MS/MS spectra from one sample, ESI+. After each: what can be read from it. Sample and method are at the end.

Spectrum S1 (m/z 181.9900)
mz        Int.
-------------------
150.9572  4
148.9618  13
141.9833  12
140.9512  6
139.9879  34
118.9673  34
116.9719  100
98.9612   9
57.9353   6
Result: Reads as inorganic or metal-containing ion. (p = 0.80). Observed at 841 s.

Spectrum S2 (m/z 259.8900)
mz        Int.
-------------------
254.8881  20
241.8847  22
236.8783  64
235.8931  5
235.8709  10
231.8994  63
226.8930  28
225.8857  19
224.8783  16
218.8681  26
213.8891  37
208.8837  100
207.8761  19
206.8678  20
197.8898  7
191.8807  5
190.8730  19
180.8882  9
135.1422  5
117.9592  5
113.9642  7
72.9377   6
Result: Reads as inorganic or metal-containing ion. (p = 0.80). Observed at 844 s.

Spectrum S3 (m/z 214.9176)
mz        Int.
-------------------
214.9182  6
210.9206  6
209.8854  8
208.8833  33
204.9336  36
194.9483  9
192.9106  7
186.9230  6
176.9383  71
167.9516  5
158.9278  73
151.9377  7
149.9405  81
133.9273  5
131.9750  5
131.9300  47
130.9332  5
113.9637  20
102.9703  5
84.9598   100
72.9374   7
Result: Reads as inorganic or metal-containing ion. (p = 0.80). Observed at 852 s.

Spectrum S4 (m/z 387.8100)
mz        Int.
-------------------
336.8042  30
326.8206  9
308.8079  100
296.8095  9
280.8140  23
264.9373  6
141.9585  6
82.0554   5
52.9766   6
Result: Reads as inorganic or metal-containing ion. (p = 0.80). Observed at 846 s.

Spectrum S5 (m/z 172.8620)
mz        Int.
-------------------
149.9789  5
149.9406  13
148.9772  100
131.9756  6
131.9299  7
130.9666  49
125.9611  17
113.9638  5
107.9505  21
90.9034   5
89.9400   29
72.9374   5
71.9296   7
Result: Reads as inorganic or metal-containing ion. (p = 0.80). Observed at 867 s.

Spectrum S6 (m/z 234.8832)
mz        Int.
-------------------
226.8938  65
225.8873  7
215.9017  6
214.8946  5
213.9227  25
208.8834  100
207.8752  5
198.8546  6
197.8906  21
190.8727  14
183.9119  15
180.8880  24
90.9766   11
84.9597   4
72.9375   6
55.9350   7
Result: Reads as inorganic or metal-containing ion. (p = 0.80). Observed at 861 s.

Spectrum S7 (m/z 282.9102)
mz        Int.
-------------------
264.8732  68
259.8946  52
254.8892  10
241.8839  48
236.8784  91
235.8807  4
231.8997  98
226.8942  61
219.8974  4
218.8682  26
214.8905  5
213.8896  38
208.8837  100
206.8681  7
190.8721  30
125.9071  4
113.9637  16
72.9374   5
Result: Reads as inorganic or metal-containing ion. (p = 0.80). Observed at 871 s.

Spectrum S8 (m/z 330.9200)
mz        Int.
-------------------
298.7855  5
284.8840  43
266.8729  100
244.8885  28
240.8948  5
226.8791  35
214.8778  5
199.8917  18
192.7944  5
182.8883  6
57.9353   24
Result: Reads as inorganic or metal-containing ion. (p = 0.80). Observed at 842 s.

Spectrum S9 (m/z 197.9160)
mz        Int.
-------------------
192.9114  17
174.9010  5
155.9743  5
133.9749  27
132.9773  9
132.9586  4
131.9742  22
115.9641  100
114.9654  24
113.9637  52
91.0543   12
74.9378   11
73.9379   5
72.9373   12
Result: Reads as inorganic or metal-containing ion. (p = 0.80). Observed at 846 s.

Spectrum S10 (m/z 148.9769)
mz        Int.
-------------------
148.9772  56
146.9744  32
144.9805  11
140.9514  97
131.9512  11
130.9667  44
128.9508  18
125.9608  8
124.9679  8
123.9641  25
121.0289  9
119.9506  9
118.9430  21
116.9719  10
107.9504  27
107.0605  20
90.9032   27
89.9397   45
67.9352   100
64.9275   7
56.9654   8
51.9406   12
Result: Reads as inorganic or metal-containing ion. (p = 0.80). Observed at 850 s.

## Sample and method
MS platform: Q Exactive
Run details: run type: blank
Study: ABX 3D Mouse Plates 22-28
